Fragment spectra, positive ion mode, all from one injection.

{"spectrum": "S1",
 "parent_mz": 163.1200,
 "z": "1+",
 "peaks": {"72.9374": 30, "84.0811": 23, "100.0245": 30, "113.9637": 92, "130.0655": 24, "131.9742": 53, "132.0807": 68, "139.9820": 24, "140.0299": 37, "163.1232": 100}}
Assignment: Unknown. tR 5.1 min.

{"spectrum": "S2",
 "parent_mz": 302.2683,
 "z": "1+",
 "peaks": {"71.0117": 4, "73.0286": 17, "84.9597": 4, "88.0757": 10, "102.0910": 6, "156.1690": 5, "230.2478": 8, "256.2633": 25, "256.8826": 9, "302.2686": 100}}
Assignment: Ion C17H36NO3+, likely [M+H]+ of C17H35NO3; structure open. tR 5.2 min.
Annotated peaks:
- m/z 73.0286 C3H5O2+
- m/z 88.0757 C4H10NO+
- m/z 102.0910 C5H12NO+
- m/z 230.2478 C14H32NO+ (loss of C3H4O2)
- m/z 256.2633 C16H34NO+ (loss of CH2O2)
- m/z 302.2686 C17H36NO3+ precursor

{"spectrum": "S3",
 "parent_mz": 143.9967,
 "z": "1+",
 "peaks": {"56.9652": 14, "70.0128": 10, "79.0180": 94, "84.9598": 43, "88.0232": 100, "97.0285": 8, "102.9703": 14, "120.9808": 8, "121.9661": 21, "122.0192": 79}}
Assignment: Unknown. tR 5.2 min.

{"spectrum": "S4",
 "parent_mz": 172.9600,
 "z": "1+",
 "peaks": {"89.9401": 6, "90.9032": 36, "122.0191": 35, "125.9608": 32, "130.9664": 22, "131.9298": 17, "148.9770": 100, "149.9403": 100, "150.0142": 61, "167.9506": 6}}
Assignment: Likely inorganic or metal-containing ion. tR 5.2 min.

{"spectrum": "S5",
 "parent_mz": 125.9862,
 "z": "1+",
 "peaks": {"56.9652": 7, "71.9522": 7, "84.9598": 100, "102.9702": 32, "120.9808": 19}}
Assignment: Likely calcium adduct ion: CaC3H4NO2+. tR 5.3 min.

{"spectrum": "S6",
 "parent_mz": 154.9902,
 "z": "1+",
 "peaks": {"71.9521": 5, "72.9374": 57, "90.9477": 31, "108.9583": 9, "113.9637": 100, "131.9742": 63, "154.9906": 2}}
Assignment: Likely inorganic or metal-containing ion. tR 5.3 min.

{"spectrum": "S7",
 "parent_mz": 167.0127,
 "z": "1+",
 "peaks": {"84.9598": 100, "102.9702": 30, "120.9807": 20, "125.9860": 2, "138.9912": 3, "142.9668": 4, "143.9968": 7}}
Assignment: Likely inorganic or metal-containing ion. tR 5.4 min.

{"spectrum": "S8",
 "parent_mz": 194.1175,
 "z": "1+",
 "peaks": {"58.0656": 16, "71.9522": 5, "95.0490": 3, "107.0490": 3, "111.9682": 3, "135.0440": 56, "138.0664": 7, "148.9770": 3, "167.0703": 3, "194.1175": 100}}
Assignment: Ion C11H16NO2+, likely [M]+ of C11H16NO2; structure open. tR 5.6 min.
Candidates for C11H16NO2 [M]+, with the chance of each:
- (4-carboxyphenyl)methyl-trimethylazanium, C[N+](C)(C)Cc1ccc(C(=O)O)cc1, p=48%
- (3-carboxyphenyl)methyl-trimethylazanium, C[N+](C)(C)Cc1cccc(C(=O)O)c1, p=3%
- none of these, p=49%
Annotated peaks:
- m/z 58.0656 C3H8N+
- m/z 95.0490 C6H7O+ (loss of C5H9NO)
- m/z 107.0490 C7H7O+ (loss of C4H9NO)
- m/z 135.0440 C8H7O2+ (loss of C3H9N)
- m/z 194.1175 C11H16NO2+ precursor

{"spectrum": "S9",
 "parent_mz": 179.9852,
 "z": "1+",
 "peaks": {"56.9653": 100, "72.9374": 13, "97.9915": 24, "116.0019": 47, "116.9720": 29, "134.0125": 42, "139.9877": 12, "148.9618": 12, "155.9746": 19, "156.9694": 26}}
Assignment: Likely inorganic or metal-containing ion. tR 5.6 min.

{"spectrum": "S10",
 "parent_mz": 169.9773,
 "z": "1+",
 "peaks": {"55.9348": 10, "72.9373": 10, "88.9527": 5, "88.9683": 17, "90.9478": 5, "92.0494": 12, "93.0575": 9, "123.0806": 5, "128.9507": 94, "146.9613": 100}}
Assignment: Likely inorganic or metal-containing ion. tR 5.6 min.

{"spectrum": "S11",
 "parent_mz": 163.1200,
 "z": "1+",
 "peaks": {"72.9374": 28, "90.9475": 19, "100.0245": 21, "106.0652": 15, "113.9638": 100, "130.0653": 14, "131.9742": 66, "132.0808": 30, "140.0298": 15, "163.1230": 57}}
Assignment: Not annotated. tR 5.6 min.

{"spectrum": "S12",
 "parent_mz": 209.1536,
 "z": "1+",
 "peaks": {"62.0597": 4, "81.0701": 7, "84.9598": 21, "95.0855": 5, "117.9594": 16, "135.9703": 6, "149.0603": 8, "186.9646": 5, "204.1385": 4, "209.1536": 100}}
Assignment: Ion formula C13H21O2+; adduct and structure open. A better scan would help confirm this. tR 5.7 min.

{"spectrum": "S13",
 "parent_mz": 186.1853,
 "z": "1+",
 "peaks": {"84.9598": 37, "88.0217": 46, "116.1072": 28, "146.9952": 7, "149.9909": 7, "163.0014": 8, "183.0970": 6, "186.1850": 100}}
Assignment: Ion C11H24NO+, likely [M+H]+ of C11H23NO; structure open. tR 5.7 min.

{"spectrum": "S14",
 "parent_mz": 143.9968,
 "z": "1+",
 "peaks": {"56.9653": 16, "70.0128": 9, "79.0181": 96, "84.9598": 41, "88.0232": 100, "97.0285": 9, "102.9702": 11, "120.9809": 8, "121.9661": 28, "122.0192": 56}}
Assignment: No annotation. tR 5.7 min.

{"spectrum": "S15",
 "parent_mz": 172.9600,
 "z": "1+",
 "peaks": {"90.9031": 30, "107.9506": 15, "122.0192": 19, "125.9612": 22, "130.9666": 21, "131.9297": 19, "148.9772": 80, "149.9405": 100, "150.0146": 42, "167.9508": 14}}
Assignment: Likely inorganic or metal-containing ion. tR 5.8 min.

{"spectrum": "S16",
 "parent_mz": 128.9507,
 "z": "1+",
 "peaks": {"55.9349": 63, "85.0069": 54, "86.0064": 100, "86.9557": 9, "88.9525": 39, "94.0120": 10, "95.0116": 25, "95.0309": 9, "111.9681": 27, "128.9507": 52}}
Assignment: Likely inorganic or metal-containing ion. tR 5.8 min.

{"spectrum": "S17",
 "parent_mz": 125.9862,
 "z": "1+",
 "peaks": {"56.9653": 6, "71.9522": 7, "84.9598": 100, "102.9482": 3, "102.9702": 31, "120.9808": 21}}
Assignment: Likely calcium adduct ion: CaC3H4NO2+. tR 5.8 min.

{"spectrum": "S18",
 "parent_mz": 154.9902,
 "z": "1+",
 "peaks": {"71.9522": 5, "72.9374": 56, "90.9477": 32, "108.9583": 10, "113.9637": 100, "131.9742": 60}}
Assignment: Likely inorganic or metal-containing ion. tR 5.8 min.

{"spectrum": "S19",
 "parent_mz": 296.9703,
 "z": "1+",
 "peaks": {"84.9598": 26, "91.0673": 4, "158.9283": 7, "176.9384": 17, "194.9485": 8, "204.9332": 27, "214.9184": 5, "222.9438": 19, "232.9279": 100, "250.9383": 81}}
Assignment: Likely inorganic or metal-containing ion. tR 5.8 min.

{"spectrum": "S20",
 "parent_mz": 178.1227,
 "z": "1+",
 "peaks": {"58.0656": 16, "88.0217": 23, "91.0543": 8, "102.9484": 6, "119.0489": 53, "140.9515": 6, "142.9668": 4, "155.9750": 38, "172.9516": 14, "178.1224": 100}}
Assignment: Ion formula C11H16NO+; adduct and structure open. tR 5.9 min.

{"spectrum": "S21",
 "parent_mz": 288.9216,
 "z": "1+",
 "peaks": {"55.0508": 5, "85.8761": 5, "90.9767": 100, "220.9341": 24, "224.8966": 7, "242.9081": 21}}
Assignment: Likely inorganic or metal-containing ion. A better scan would help confirm this. tR 5.9 min.

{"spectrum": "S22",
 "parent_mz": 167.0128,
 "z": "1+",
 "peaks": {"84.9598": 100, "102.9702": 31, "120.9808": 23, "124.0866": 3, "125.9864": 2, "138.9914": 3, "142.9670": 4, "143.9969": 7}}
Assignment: Likely inorganic or metal-containing ion. tR 5.9 min.

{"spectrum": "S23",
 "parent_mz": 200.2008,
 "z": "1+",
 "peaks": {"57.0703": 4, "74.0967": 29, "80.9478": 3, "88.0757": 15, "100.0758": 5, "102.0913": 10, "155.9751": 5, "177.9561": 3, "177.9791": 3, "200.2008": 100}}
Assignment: Ion C12H26NO+, likely [M+H]+ of C12H25NO; structure open. tR 6.0 min.
Candidates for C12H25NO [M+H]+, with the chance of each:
- N,N-diethyloctanamide, CCCCCCCC(=O)N(CC)CC, p=23%
- Dodecanamide, CCCCCCCCCCCC(N)=O, p=4%
- none of these, p=73%
Annotated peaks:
- m/z 57.0703 C4H9+
- m/z 74.0967 C4H12N+
- m/z 88.0757 C4H10NO+
- m/z 100.0758 C5H10NO+
- m/z 102.0913 C5H12NO+ (loss of C7H14)
- m/z 200.2008 C12H26NO+ precursor

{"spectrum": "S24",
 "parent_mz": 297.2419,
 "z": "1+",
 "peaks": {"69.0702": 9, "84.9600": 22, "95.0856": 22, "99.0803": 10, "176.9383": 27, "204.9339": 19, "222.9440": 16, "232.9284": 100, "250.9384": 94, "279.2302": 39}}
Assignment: Ion formula C18H33O3+; adduct and structure open. Much of the strong signal is not assigned to this ion. tR 6.1 min.

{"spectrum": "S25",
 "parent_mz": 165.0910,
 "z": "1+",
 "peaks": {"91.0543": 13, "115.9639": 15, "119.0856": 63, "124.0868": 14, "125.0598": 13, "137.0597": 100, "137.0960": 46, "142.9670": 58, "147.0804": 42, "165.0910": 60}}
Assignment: Ion C10H13O2+, likely [M+H]+ of C10H12O2; structure open. tR 6.1 min.
Candidates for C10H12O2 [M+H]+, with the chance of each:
- Thymoquinone, CC1=CC(=O)C(C(C)C)=CC1=O, p=26%
- 3-methyl-6-propan-2-ylcyclohexa-3,5-diene-1,2-dione, CC1=CC=C(C(C)C)C(=O)C1=O, p=9%
- 2-methyl-6-propan-2-ylcyclohexa-2,5-diene-1,4-dione, CC1=CC(=O)C=C(C(C)C)C1=O, p=7%
- 2-ethylidene-4-propan-2-ylcyclopent-4-ene-1,3-dione, CC=C1C(=O)C=C(C(C)C)C1=O, p=5%
- 2,6-dimethyl-2,3-dihydro-1-benzofuran-4-ol, Cc1cc(O)c2c(c1)OC(C)C2, p=4%
- none of these, p=49%
Annotated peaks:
- m/z 91.0543 C7H7+ (loss of C3H6O2)
- m/z 119.0856 C9H11+ (loss of CH2O2)
- m/z 125.0598 C7H9O2+ (loss of C3H4)
- m/z 137.0597 C8H9O2+ (loss of C2H4)
- m/z 137.0960 C9H13O+ (loss of CO)
- m/z 147.0804 C10H11O+ (loss of H2O)
- m/z 165.0910 C10H13O2+ precursor

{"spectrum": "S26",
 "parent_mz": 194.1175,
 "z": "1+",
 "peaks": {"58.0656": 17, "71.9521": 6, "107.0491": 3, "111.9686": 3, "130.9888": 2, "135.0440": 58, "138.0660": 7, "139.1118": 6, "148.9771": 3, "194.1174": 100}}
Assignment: Tentatively (4-carboxyphenyl)methyl-trimethylazanium, C[N+](C)(C)Cc1ccc(C(=O)O)cc1 (C11H16NO2, [M]+). tR 6.1 min.
Candidates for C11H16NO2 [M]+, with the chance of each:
- (4-carboxyphenyl)methyl-trimethylazanium, C[N+](C)(C)Cc1ccc(C(=O)O)cc1, p=56%
- (3-carboxyphenyl)methyl-trimethylazanium, C[N+](C)(C)Cc1cccc(C(=O)O)c1, p=6%
- none of these, p=38%
Annotated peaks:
- m/z 58.0656 C3H8N+
- m/z 107.0491 C7H7O+ (loss of C4H9NO)
- m/z 135.0440 C8H7O2+ (loss of C3H9N)
- m/z 139.1118 C9H15O+ (loss of C2HNO)
- m/z 194.1174 C11H16NO2+ precursor

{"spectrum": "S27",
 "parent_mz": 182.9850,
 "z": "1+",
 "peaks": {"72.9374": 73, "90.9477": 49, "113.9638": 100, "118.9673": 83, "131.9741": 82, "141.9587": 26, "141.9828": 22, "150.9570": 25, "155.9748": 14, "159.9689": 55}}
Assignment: Likely inorganic or metal-containing ion. tR 6.1 min.

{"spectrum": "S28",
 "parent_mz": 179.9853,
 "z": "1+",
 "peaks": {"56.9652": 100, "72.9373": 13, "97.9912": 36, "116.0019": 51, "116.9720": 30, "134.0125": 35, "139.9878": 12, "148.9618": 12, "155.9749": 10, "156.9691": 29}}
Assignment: Likely inorganic or metal-containing ion. tR 6.1 min.

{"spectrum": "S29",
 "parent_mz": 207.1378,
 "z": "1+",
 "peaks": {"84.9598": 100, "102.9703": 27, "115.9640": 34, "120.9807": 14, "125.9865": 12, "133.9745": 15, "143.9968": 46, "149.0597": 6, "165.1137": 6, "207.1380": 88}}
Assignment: Best ion formula, uncertain: C13H19O2+. This spectrum alone may not be enough to confirm it. Much of the strong signal is not assigned to this ion. tR 6.1 min.

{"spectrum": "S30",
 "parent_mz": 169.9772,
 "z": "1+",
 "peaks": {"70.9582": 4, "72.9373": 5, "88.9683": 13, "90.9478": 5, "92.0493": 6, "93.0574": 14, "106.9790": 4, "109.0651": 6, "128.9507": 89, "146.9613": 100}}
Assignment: Likely inorganic or metal-containing ion. tR 6.1 min.

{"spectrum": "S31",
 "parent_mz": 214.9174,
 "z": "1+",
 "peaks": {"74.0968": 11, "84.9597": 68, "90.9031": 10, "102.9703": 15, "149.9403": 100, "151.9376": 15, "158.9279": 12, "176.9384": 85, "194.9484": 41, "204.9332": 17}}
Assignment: Likely inorganic or metal-containing ion. tR 6.2 min.

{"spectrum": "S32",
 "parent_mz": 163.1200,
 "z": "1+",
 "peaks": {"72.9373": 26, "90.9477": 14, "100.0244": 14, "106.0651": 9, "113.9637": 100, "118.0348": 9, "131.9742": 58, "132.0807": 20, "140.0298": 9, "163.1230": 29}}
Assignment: Likely inorganic or metal-containing ion. A better scan would help confirm this. tR 6.2 min.

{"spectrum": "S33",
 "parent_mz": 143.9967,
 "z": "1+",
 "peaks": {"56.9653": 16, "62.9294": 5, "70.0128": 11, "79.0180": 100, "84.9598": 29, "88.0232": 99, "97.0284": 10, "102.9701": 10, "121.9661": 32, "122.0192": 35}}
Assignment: Unknown. tR 6.2 min.

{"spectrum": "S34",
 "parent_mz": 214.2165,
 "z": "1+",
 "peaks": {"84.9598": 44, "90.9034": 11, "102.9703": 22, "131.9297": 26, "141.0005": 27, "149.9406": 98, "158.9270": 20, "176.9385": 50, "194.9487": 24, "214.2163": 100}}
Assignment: Likely inorganic or metal-containing ion. A better scan would help confirm this. tR 6.3 min.

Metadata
Acquired on: Q Exactive
Preparation in this study: Bile acid standards analysed by reverse-phase C18 UHPLC on a Thermo Q Exactive in positive electrospray mode with MS/MS; sulfadimethoxine internal standard.
Run type: standard
Material: elaidic acid
Method: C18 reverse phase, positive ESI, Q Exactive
Project: ONR Primary Bile acids
Keywords: GNPS, Metabolomics, Bile acids
Accession: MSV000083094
